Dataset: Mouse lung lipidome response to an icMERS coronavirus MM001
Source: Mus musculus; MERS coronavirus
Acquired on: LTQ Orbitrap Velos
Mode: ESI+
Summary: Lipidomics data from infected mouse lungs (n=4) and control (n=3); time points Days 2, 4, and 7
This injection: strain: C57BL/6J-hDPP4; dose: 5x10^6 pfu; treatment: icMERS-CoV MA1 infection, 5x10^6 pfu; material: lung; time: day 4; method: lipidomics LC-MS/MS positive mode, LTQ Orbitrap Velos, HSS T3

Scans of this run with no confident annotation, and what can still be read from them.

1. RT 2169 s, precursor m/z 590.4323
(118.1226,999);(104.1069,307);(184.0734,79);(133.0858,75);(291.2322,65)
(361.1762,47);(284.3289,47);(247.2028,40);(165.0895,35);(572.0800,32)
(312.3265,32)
Fragments with one fitting formula: 118.1226 C6H16NO+, 104.1069 C5H14NO+.

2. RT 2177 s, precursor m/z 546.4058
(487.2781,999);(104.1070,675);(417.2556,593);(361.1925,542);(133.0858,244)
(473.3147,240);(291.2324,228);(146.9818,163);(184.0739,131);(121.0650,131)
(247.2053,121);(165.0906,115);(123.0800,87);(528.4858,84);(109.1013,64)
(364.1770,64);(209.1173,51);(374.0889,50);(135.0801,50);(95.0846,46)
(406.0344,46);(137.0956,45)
Fragments with one fitting formula: 109.1013 C8H13+, 104.1070 C5H14NO+.

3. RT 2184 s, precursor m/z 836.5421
(184.0731,999);(653.4737,774);(565.3849,557);(689.3783,502);(748.4526,163) C39H68NNaO9P+ (C5H12O lost)
(777.4668,158) C41H71NaO10P+ (C3H9N lost);(635.4626,152);(146.9818,120) C2H5NaO4P+;(483.3419,64);(651.5337,61)
(185.0771,60);(836.5417,47) C44H80NNaO10P+ precursor;(339.2881,42);(653.5993,34);(207.9975,34)
Ion formula probably C44H80NNaO10P+.

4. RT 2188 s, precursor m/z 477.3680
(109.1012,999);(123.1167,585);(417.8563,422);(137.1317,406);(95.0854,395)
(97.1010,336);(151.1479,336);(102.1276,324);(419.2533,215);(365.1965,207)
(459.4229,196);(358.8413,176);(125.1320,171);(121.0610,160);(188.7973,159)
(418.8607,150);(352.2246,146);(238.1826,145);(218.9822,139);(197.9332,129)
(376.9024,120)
Fragments with one fitting formula: 151.1479 C11H19+, 125.1320 C9H17+, 123.1167 C9H15+, 109.1012 C8H13+, 102.1276 C6H16N+, 97.1010 C7H13+, 95.0854 C7H11+.

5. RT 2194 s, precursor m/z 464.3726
(364.3208,999) C23H42NO2+;(464.3703,400) C28H50NO4+ precursor;(123.1163,229) C9H15+;(171.1375,209) C10H19O2+;(307.2633,200) C20H35O2+
(184.0729,195) C9H12O4+•;(109.1007,194) C8H13+;(95.0859,192) C7H11+;(124.9995,189);(292.3009,172) C20H38N+
(324.2906,138) C20H38NO2+;(446.4087,132);(149.0229,124) C8H5O3+;(123.0809,98) C8H11O+;(206.0564,72)
(390.2686,71);(367.2315,69);(367.0293,67);(276.0661,67);(296.0014,66)
Ion formula probably C28H50NO4+.

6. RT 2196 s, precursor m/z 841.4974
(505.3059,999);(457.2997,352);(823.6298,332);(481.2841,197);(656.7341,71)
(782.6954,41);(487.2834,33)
Ion formula probably C46H75NaO10P+.

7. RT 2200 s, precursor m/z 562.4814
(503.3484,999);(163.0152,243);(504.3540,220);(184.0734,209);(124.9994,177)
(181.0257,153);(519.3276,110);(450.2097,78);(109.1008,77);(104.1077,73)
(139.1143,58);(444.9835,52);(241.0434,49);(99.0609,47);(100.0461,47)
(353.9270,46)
Fragments with one fitting formula: 109.1008 C8H13+, 104.1077 C5H14NO+.

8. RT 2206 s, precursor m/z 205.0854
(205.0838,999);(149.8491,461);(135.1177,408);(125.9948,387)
Ion formula probably C12H13O3+.

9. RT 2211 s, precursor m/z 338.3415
(322.3181,999);(304.3076,992);(97.1011,360) C7H13+;(114.0913,304) C6H12NO+;(111.1168,251) C8H15+
(95.0855,246) C7H11+;(128.1069,220) C7H14NO+;(109.1011,208) C8H13+;(135.1167,202) C10H15+;(98.1045,178)
(149.1323,168) C11H17+;(121.1011,159) C9H13+;(100.0756,158) C5H10NO+;(136.1200,140);(142.1223,138) C8H16NO+
(150.1357,136);(123.1167,134) C9H15+;(111.0803,124) C7H11O+;(163.1477,118) C12H19+;(164.1513,117)
(112.1202,116);(156.1382,116) C9H18NO+
Ion formula C22H44NO+; adduct and structure open.

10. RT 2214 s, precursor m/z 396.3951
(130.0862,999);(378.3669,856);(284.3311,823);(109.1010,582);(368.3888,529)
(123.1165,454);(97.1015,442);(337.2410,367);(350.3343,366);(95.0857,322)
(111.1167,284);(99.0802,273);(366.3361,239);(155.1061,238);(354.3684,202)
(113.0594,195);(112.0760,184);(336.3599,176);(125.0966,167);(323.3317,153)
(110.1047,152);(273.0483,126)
Fragments with one fitting formula: 125.0966 C8H13O+, 123.1165 C9H15+, 111.1167 C8H15+, 109.1010 C8H13+, 97.1015 C7H13+, 95.0857 C7H11+.

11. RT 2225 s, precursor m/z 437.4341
(109.1012,999) C8H13+;(123.1168,670) C9H15+;(97.1012,597) C7H13+;(111.1169,540) C8H15+;(151.1480,479) C11H19+
(95.0856,477) C7H11+;(137.1324,421) C10H17+;(419.3992,357);(125.1324,175) C9H17+;(165.1636,144) C12H21+
(149.1323,136) C11H17+;(377.2919,126);(127.1116,122) C8H15O+;(191.1793,119) C14H23+;(135.1166,67) C10H15+
(121.1011,66) C9H13+;(193.1946,65) C14H25+;(179.1792,57) C13H23+;(395.3026,55);(163.1479,48) C12H19+
(107.0855,48) C8H11+;(177.1639,46) C13H21+
C29H57O2+; most likely C29H56O2 as [M+H]+. No structure assigned.

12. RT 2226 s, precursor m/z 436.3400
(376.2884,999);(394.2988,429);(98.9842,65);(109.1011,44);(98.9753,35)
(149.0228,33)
Ion formula probably C26H46NO4+. This scan alone may not settle the call.

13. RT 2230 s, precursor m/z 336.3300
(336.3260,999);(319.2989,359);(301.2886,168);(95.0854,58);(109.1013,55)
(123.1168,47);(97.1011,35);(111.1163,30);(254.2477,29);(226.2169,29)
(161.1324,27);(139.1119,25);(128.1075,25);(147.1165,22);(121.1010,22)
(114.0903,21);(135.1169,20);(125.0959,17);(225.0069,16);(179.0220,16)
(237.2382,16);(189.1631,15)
Fragments with one fitting formula: 135.1169 C10H15+, 128.1075 C7H14NO+, 123.1168 C9H15+, 121.1010 C9H13+, 111.1163 C8H15+, 109.1013 C8H13+, 97.1011 C7H13+, 95.0854 C7H11+.

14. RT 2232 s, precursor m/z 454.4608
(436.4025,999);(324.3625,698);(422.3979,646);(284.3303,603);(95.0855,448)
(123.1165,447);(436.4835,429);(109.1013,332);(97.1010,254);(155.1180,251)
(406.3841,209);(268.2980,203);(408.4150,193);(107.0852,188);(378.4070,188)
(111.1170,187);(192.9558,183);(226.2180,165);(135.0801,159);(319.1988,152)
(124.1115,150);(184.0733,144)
Ion formula probably C29H60NO2+.

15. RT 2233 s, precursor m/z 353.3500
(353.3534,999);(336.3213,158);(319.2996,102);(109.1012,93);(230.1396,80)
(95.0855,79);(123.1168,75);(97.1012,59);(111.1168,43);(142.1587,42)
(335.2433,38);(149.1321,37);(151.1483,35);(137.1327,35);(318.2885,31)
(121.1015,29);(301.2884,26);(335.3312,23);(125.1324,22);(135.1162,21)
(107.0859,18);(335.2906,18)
Fragments with one fitting formula: 151.1483 C11H19+, 149.1321 C11H17+, 142.1587 C9H20N+, 137.1327 C10H17+, 125.1324 C9H17+, 123.1168 C9H15+, 121.1015 C9H13+, 111.1168 C8H15+, 109.1012 C8H13+, 107.0859 C8H11+, 97.1012 C7H13+, 95.0855 C7H11+.
